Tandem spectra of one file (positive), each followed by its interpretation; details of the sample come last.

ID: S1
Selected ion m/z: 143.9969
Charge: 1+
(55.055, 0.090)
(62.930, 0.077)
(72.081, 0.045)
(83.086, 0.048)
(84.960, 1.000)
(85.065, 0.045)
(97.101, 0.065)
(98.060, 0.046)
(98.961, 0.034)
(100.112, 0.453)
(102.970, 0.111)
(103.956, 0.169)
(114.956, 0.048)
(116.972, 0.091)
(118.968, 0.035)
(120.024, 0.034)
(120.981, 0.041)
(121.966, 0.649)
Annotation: Reads as inorganic or metal-containing ion. This scan alone may not settle the call. Retention 2.9 min.

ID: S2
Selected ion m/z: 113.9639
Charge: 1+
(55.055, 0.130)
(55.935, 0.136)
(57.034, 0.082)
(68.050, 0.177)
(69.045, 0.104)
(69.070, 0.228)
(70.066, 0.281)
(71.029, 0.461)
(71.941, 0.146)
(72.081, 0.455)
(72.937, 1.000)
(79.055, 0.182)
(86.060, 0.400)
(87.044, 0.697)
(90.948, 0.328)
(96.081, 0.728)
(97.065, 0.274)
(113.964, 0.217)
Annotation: Reads as iron adduct ion (FeC2H4NO+). This scan alone may not settle the call. Retention 2.7 min.

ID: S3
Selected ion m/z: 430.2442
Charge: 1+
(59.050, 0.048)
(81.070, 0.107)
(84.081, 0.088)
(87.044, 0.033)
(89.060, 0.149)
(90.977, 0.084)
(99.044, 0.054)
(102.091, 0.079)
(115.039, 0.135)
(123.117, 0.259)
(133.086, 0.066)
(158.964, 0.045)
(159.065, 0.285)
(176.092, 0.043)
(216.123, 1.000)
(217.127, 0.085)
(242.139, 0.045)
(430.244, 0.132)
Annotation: Fragments: 216.123 C10H18NO4+, 159.065 C7H11O4+, 123.117 C9H15+, 115.039 C5H7O3+, 89.060 C4H9O2+, 81.070 C6H9+. [M+H]+ of C21H35NO8; best candidate, uncertain: COC(=O)CCC(=O)OCCN1C(C)(C)CC(OC(=O)CCC(=O)OC)CC1(C)C. Retention 2.7 min.
Chance of each structure for C21H35NO8 [M+H]+: COC(=O)CCC(=O)OCCN1C(C)(C)CC(OC(=O)CCC(=O)OC)CC1(C)C 65% | not listed 35%

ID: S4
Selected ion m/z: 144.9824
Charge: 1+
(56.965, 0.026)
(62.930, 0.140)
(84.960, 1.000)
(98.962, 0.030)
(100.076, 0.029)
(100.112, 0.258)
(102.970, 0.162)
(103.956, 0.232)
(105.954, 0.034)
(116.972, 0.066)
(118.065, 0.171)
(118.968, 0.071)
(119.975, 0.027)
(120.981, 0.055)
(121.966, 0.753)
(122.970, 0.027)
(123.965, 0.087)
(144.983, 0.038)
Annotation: Reads as inorganic or metal-containing ion. Retention 2.8 min.

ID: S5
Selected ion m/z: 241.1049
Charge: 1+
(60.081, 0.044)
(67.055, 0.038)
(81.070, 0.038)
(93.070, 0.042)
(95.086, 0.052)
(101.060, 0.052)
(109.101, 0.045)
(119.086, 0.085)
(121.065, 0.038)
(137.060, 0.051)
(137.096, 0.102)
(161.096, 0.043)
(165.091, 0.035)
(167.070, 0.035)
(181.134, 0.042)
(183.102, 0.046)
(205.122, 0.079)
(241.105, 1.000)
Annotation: Tentatively Hydroxysebacic acid, O=C(O)CCCCCCC(O)CC(=O)O or a related isomer (C10H18O5, [M+Na]+). This ion alone may not settle the call. Retention 2.6 min.

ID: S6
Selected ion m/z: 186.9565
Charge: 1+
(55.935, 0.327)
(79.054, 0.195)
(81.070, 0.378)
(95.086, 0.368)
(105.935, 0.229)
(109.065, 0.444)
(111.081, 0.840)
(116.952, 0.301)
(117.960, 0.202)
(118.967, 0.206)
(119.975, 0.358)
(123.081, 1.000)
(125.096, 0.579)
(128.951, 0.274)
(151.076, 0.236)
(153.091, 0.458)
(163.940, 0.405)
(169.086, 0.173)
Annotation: Reads as iron adduct ion (FeC4H5NO4+). This scan alone may not settle the call. Retention 2.5 min.

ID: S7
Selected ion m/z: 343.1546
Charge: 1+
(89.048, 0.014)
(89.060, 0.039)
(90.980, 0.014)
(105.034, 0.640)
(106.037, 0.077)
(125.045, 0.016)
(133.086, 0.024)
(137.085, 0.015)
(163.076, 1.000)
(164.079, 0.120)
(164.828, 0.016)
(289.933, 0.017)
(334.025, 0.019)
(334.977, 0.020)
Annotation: Peaks explained: 163.076 C10H11O2+, 105.034 C7H5O+. [M+H]+ of C20H22O5; best candidate, uncertain: Di(propylene glycol) dibenzoate, CC(COCC(C)OC(=O)c1ccccc1)OC(=O)c1ccccc1. Likely class: Benzene and substituted derivatives. Retention 2.5 min.
Chance of each structure for C20H22O5 [M+H]+: Di(propylene glycol) dibenzoate, CC(COCC(C)OC(=O)c1ccccc1)OC(=O)c1ccccc1 61% | 2-(2-benzoyloxypropoxy)propyl benzoate, CC(COC(=O)c1ccccc1)OCC(C)OC(=O)c1ccccc1 11% | 3-(3-benzoyloxypropoxy)propyl benzoate, O=C(OCCCOCCCOC(=O)c1ccccc1)c1ccccc1 10% | 2-(1-benzoyloxypropan-2-yloxy)propyl benzoate, CC(COC(=O)c1ccccc1)OC(C)COC(=O)c1ccccc1 9% | not listed 9%

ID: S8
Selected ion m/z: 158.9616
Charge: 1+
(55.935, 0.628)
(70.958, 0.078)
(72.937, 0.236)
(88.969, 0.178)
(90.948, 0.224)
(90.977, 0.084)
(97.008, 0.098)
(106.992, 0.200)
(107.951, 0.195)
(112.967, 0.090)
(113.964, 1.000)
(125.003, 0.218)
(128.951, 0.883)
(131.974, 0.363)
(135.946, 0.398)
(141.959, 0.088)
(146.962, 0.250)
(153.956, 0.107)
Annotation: Reads as inorganic or metal-containing ion. Retention 2.6 min.

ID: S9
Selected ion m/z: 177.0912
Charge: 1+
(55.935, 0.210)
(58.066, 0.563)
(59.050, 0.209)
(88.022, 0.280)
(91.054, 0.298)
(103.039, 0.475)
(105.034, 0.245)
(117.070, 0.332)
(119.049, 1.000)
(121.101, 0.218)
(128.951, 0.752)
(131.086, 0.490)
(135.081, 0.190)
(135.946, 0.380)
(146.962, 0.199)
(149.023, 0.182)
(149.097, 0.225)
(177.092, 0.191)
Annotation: Neutral losses: CO to 149.097, C2H2O to 135.081, CH2O2 to 131.086, C2H4O2 to 117.070. Peaks explained: 131.086 C10H11+, 119.049 C8H7O+, 117.070 C9H9+, 91.054 C7H7+. Composition C11H13O2+; not identified further. Possibly formed in the source. Some main peaks are unassigned, so the spectrum may be mixed. Retention 2.9 min.

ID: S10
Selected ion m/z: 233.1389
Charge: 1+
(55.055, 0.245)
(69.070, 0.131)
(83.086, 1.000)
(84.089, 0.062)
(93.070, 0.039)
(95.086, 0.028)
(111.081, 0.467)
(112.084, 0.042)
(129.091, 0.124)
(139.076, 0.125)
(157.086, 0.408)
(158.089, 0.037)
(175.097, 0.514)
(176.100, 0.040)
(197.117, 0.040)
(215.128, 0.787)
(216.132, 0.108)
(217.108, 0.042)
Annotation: Neutral losses: H2O to 215.128. Assigned ions: 215.128 C11H19O4+, 175.097 C8H15O4+, 157.086 C8H13O3+, 111.081 C7H11O+, 83.086 C6H11+, 55.055 C4H7+. Tentatively 8-(3-hydroxypropoxy)-8-oxooctanoic acid, O=C(O)CCCCCCC(=O)OCCCO or a related isomer (C11H20O5, [M+H]+). Retention 2.9 min.
Chance of each structure for C11H20O5 [M+H]+: 8-(3-hydroxypropoxy)-8-oxooctanoic acid, O=C(O)CCCCCCC(=O)OCCCO 38% | CC(O)COC(=O)CCCCCCC(=O)O (in silico) 4% | not listed 58%

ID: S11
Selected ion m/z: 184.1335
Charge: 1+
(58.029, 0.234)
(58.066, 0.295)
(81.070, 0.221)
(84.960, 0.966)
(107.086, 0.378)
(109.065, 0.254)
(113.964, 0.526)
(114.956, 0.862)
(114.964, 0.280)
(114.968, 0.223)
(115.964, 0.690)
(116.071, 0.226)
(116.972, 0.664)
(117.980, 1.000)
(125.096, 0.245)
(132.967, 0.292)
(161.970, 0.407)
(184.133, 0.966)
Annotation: Neutral losses: C5H8 to 116.071. Main product ions: 125.096 C8H13O+, 109.065 C7H9O+, 107.086 C8H11+, 58.066 C3H8N+. Best ion formula, uncertain: C10H18NO2+. Some main peaks are unassigned, so the spectrum may be mixed. Retention 2.6 min.

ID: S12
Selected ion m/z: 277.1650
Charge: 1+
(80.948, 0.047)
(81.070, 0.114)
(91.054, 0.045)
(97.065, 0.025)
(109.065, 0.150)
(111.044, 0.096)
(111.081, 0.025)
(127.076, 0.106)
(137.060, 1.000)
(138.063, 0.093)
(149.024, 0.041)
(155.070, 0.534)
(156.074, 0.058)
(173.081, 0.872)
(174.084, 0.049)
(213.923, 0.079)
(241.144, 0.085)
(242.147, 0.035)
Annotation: Fragments: 173.081 C8H13O4+, 137.060 C8H9O2+, 109.065 C7H9O+. Best ion formula, uncertain: C13H25O6+. Retention 2.7 min.

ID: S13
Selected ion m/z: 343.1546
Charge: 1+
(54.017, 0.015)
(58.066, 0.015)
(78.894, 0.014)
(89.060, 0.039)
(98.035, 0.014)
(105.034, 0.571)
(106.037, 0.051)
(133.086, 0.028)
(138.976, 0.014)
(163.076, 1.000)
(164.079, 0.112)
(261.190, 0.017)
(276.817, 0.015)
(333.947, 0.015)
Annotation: Assigned ions: 163.076 C10H11O2+, 105.034 C7H5O+. [M+H]+ of C20H22O5; best candidate, uncertain: Di(propylene glycol) dibenzoate, CC(COCC(C)OC(=O)c1ccccc1)OC(=O)c1ccccc1. Likely class: Benzene and substituted derivatives. Retention 2.9 min.
Chance of each structure for C20H22O5 [M+H]+: Di(propylene glycol) dibenzoate, CC(COCC(C)OC(=O)c1ccccc1)OC(=O)c1ccccc1 61% | 2-(2-benzoyloxypropoxy)propyl benzoate, CC(COC(=O)c1ccccc1)OCC(C)OC(=O)c1ccccc1 11% | 3-(3-benzoyloxypropoxy)propyl benzoate, O=C(OCCCOCCCOC(=O)c1ccccc1)c1ccccc1 10% | 2-(1-benzoyloxypropan-2-yloxy)propyl benzoate, CC(COC(=O)c1ccccc1)OC(C)COC(=O)c1ccccc1 9% | not listed 9%

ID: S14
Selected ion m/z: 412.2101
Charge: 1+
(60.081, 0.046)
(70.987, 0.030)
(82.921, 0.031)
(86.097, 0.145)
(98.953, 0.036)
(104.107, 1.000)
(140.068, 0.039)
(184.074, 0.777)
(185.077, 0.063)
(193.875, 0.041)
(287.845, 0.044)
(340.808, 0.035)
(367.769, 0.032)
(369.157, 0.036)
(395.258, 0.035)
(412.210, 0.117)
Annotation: Main product ions: 184.074 C5H15NO4P+, 104.107 C5H14NO+, 86.097 C5H12N+, 60.081 C3H10N+. Tentatively the lipid LPC 9:1;O (C17H34NO8P, [M+H]+). Retention 2.5 min.

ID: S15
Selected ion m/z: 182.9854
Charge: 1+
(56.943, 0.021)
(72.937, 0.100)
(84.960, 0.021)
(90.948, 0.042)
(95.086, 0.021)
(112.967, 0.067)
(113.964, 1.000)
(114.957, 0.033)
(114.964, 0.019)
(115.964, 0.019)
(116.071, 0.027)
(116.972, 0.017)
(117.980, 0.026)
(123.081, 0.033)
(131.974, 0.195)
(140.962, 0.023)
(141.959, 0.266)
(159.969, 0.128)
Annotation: Reads as inorganic or metal-containing ion. Retention 2.8 min.

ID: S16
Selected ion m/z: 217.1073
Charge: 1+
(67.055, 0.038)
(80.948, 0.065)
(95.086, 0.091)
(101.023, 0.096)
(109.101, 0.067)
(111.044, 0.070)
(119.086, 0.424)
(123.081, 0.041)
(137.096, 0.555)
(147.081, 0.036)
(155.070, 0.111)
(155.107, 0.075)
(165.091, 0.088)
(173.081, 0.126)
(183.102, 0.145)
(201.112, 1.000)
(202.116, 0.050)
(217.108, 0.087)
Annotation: Best ion formula, uncertain: C10H17O5+. Retention 2.8 min.

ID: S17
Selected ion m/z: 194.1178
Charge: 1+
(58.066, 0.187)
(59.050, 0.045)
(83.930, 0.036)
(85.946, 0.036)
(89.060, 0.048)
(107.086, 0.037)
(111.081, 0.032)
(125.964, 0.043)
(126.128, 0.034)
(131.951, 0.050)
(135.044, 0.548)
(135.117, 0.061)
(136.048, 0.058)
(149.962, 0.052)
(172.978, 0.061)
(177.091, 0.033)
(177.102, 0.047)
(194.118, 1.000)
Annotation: Neutral losses: C3H9N to 135.044. Peaks explained: 135.117 C10H15+, 135.044 C8H7O2+, 59.050 C3H7O+, 58.066 C3H8N+. Best ion formula, uncertain: C11H16NO2+. Retention 2.6 min.
Chance of each structure: (3-carboxyphenyl)methyl-trimethylazanium, C[N+](C)(C)Cc1cccc(C(=O)O)c1 as [M]+ 34% | (4-carboxyphenyl)methyl-trimethylazanium, C[N+](C)(C)Cc1ccc(C(=O)O)cc1 as [M]+ 12% | 1,3-Benzodioxolylbutanamine, CCC(N)Cc1ccc2c(c1)OCO2 as [M+H]+ 5% | not listed 49%

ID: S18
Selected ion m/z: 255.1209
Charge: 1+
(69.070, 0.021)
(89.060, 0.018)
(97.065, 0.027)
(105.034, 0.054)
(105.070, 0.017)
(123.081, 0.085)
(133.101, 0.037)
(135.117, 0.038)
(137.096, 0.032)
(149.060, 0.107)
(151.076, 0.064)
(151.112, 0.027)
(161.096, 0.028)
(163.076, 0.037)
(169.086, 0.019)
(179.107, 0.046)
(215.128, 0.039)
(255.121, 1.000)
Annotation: Tentatively 8-(3-hydroxypropoxy)-8-oxooctanoic acid, O=C(O)CCCCCCC(=O)OCCCO or a related isomer (C11H20O5, [M+Na]+). This ion alone may not settle the call. Retention 2.9 min.

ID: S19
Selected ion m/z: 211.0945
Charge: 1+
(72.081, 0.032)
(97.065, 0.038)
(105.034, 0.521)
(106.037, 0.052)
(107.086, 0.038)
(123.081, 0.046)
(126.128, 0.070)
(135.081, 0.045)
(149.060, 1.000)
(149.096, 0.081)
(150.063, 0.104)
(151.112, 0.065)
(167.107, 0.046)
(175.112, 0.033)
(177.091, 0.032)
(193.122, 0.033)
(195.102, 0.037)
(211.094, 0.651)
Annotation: Composition C9H16NaO4+; not identified further. This ion alone may not settle the call. Retention 2.9 min.

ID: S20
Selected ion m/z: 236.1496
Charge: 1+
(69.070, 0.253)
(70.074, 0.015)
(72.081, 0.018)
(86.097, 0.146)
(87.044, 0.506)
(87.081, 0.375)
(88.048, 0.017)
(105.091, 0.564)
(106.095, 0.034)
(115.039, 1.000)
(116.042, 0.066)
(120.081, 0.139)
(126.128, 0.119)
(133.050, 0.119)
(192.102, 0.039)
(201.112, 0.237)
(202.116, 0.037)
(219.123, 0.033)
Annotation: Neutral losses: H2O + NH3 to 201.112. Fragments: 115.039 C5H7O3+, 105.091 C5H13O2+, 87.044 C4H7O2+. [M+NH4]+ of C10H18O5; best candidate, uncertain: neopentyl glycol glutarate, CC(C)(CO)COC(=O)CCCC(=O)O. Retention 2.7 min.
Chance of each structure for C10H18O5 [M+NH4]+: neopentyl glycol glutarate, CC(C)(CO)COC(=O)CCCC(=O)O 56% | 5-(5-hydroxypentoxy)-5-oxopentanoic acid, O=C(O)CCCC(=O)OCCCCCO 5% | not listed 39%

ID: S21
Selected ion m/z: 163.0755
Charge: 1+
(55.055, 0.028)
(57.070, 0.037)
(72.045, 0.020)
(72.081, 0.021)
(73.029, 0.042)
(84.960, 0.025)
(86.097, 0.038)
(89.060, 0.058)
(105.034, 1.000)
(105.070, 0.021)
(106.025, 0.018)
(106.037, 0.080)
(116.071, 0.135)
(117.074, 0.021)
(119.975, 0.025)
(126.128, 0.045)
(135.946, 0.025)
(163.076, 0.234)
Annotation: C10H11O2+; most likely C10H10O2 as [M+H]+. No structure assigned. This scan alone may not settle the call. Retention 2.5 min.
Chance of each structure: CC(C)C(=O)c1ccc(O)c(O)c1 as [M+H-H2O]+ 18% | Allyl benzoate, C=CCOC(=O)c1ccccc1 as [M+H]+ 4% | 1-(7-methoxycyclohepta-1,3,4,6-tetraen-1-yl)ethanone, COC1=CC=C=CC=C1C(C)=O as [M+H]+ 3% | not listed 75%

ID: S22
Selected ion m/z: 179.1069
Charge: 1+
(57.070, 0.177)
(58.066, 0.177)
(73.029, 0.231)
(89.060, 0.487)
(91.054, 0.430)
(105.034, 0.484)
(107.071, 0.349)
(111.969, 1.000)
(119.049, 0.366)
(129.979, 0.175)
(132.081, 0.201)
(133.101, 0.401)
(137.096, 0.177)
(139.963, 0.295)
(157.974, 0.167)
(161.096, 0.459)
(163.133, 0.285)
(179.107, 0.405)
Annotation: Neutral losses: H2O to 161.096, C2H2O to 137.096, CH2O2 to 133.101. Peaks explained: 161.096 C11H13O+, 105.034 C7H5O+. C11H15O2+; most likely C11H14O2 as [M+H]+. No structure assigned. Retention 2.6 min.

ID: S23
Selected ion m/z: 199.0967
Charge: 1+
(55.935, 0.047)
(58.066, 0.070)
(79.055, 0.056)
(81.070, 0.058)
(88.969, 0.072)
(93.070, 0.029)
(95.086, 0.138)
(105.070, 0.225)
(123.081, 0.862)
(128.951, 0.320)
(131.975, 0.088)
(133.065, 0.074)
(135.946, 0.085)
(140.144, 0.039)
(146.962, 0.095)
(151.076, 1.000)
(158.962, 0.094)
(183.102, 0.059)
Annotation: Fragment formulas: 151.076 C9H11O2+, 123.081 C8H11O+. C10H15O4+; most likely C10H14O4 as [M+H]+. No structure assigned. Retention 2.5 min.
Chance of each structure for C10H14O4 [M+H]+: CC12C(=O)OCC1C1(CO)CCC2O1 14% | benzene-1,2,4,5-tetrayltetramethanol, OCc1cc(CO)c(CO)cc1CO 10% | Paeonisuffrone, CC12CC(=O)C3CC1(O)C3(CO)CO2 7% | not listed 69%

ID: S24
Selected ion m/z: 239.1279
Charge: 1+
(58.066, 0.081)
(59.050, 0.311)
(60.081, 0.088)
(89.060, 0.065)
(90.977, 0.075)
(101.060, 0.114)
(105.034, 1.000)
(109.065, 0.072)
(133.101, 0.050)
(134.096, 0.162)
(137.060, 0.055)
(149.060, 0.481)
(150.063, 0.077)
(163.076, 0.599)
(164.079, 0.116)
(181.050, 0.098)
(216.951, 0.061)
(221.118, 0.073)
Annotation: Peaks explained: 181.050 C9H9O4+, 163.076 C10H11O2+, 149.060 C9H9O2+, 105.034 C7H5O+, 101.060 C5H9O2+, 59.050 C3H7O+. Best ion formula, uncertain: C13H19O4+. Retention 2.7 min.

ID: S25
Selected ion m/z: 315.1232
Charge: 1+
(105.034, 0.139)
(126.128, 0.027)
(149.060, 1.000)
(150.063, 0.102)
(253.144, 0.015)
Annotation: Peaks explained: 149.060 C9H9O2+, 105.034 C7H5O+. [M+H]+ of C18H18O5, probably Diethylene glycol dibenzoate, O=C(OCCOCCOC(=O)c1ccccc1)c1ccccc1. Retention 2.8 min.
Chance of each structure for C18H18O5 [M+H]+: Diethylene glycol dibenzoate, O=C(OCCOCCOC(=O)c1ccccc1)c1ccccc1 84% | not listed 16%

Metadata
Source: Mus musculus
Acquired on: Q Exactive
Sample: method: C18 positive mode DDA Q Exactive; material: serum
Study: Maternal Infant Mouse Antibiotics
Tags: antibiotics, milk
